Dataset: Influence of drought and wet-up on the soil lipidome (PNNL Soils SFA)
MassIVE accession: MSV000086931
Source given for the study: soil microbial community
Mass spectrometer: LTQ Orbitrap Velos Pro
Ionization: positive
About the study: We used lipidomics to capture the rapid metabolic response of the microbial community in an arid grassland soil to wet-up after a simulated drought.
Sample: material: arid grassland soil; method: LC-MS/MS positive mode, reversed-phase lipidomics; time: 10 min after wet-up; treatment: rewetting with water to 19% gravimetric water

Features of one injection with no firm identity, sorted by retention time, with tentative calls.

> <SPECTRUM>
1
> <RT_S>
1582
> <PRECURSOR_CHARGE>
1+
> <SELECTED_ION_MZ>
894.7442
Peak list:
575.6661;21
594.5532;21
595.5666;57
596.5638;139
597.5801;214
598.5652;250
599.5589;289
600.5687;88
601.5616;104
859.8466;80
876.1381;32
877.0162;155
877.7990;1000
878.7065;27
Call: Composition C57H98NO6+; not identified further. The selected precursor is its M+2 isotope peak.

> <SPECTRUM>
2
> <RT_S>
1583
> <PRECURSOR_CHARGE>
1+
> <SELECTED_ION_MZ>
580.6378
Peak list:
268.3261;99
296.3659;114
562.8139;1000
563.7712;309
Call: Likely inorganic or metal-containing ion. This scan alone may not settle the call. Confidence 0.78.

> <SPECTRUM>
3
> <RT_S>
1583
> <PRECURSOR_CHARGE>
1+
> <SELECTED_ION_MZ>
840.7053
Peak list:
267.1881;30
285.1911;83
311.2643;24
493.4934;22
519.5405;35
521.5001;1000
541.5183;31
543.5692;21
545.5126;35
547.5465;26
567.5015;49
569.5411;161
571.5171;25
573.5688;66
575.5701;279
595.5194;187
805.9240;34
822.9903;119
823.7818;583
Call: Tentative composition C53H94NO6+. This scan alone may not settle the call.

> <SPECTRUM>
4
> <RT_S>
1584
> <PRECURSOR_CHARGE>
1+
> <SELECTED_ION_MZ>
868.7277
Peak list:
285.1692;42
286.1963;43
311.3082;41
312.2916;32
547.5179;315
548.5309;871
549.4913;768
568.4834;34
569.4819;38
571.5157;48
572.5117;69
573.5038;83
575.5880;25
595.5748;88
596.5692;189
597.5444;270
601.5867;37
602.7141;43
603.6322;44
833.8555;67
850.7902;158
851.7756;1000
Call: Tentative composition C55H96NO6+. The selected precursor is its M+2 isotope peak. Confidence 0.85.

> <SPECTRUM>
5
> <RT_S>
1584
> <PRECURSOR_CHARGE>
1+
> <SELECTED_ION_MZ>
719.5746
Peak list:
95.0850;100 "C7H11+"
107.0851;46 "C8H11+"
109.1008;103 "C8H13+"
121.1009;60 "C9H13+"
123.1165;79 "C9H15+"
135.1165;67 "C10H15+"
137.1322;51 "C10H17+"
147.1164;40 "C11H15+"
149.1322;78 "C11H17+"
159.1166;40 "C12H15+"
161.1322;53 "C12H17+"
163.1478;42 "C12H19+"
175.1476;34 "C13H19+"
187.0750;525 "C12H11O2+"
189.1633;42 "C14H21+"
203.1791;61 "C15H23+"
215.1793;40 "C16H23+"
225.0905;94 "C15H13O2+"
227.1064;53 "C15H15O2+"
533.5078;40 "C39H65+"
595.4495;49 "C42H59O2+"
719.5737;1000 "C51H75O2+ (precursor)"
Call: Ion C51H75O2+, likely [M+H]+ of C51H74O2; structure open. Likely class: Prenol lipids. Confidence 0.75.
Candidates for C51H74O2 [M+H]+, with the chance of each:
CC(C)=CCCC(C)=CCCC(C)=CCCC(C)=CCCC(C)=CCCC(C)=CCCC(C)=CCCC(C)CCC1=C(C)C(=O)c2ccccc2C1=O, p=0.29
other, p=0.71

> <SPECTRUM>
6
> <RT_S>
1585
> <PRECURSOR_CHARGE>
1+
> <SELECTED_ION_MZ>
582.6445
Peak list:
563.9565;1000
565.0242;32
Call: Likely inorganic or metal-containing ion. This scan alone may not settle the call. Confidence 0.78.

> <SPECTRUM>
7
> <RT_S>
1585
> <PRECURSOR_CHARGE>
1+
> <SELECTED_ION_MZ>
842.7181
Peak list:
521.5262;36
522.5039;85 "C37H64N+"
523.5064;84 "C34H67O3+"
545.5284;87 "C37H69O2+"
547.5374;103
559.5175;1000
560.2322;26
561.4623;21
569.5251;27
570.6946;37
571.5151;878
573.5518;83
575.5384;34
576.5513;101 "C41H70N+"
577.5708;124 "C42H73+"
597.5320;22
599.6273;40
807.7779;85
824.1561;28
824.9888;174
825.7812;823
826.4423;25
Call: Tentative composition C53H96NO6+. This scan alone may not settle the call. Confidence 0.88.

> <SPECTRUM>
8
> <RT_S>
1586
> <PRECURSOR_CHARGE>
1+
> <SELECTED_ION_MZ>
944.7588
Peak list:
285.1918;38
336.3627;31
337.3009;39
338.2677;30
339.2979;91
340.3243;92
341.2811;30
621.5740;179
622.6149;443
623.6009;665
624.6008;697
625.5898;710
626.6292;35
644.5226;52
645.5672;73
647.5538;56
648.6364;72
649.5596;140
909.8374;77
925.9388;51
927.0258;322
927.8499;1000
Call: Tentative composition C61H100NO6+. The selected precursor is its M+2 isotope peak. Confidence 0.62.

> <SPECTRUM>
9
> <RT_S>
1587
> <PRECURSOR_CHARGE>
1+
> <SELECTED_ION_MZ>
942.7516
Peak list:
267.1525;48
269.1756;29
285.2312;29
287.1827;22
335.3021;34
337.2789;32
339.2734;117
359.2888;25
361.2781;40
595.6137;21
597.5207;43 "C40H69O3+"
621.5563;635 "C43H73O2+"
623.5518;1000 "C46H71+"
625.5316;51 "C45H69O+"
643.4990;96
645.6035;31
647.5517;104 "C48H71+"
907.7086;59
925.7694;561
Call: Tentative composition C61H100NO6+.

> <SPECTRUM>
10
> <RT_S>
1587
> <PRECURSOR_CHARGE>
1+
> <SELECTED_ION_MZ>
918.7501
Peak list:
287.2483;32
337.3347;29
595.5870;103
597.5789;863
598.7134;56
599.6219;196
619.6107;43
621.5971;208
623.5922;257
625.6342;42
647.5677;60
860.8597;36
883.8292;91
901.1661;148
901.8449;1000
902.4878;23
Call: Tentative composition C59H100NO6+.

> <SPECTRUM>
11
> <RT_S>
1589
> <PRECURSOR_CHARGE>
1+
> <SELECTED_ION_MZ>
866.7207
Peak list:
231.1065;28
285.2395;28
339.2681;29
545.4716;44 "C39H61O+"
547.5051;503 "C36H67O3+"
567.4744;234 "C38H63O3+"
569.5065;196
571.5197;60 "C42H67+"
573.6461;30
593.5555;22
594.6968;46
595.5293;107 "C37H71O5+"
599.5653;65
601.5643;1000
603.5460;40
621.5005;36
831.8552;95
848.8462;157
849.7439;689
Call: Tentative composition C55H96NO6+. Likely class: Glycerolipids. Confidence 0.85.

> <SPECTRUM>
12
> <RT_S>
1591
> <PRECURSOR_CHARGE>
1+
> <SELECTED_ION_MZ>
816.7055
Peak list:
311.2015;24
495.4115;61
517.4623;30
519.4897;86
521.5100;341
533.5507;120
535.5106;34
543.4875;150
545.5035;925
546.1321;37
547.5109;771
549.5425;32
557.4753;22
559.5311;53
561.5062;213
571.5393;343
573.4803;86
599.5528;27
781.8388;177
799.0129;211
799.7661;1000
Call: Tentative composition C51H94NO6+.

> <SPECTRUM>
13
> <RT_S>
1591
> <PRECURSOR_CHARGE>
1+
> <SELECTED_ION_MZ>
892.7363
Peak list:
285.1386;39
311.2106;60
335.2159;23
337.3395;32
339.1882;25
547.5219;321 "C40H67+"
571.5257;297 "C35H71O5+"
573.5063;677 "C34H69O6+"
575.5136;31
593.5120;90 "C37H69O5+"
595.4758;237
597.5129;441 "C39H67NO3+•"
599.5359;134 "C40H71O3+"
601.5311;26
611.5759;33
619.5775;38
621.5346;217
623.5016;29
627.6042;23
857.7423;81
874.7640;121
875.7323;1000 "C57H97NO5+•"
Call: Tentative composition C57H98NO6+. Confidence 0.83.

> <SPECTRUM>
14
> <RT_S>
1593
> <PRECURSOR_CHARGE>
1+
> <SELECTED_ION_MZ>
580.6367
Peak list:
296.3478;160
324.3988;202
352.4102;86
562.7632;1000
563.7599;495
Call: Likely inorganic or metal-containing ion. This scan alone may not settle the call. Confidence 0.78.

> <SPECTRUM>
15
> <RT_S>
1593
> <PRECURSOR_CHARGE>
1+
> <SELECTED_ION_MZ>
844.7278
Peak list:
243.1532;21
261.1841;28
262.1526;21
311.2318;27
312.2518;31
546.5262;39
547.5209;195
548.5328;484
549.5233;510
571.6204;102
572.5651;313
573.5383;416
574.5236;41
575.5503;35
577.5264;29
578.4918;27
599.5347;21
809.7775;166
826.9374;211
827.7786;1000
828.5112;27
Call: Tentative composition C53H96NO6+. The selected precursor is its M+2 isotope peak.
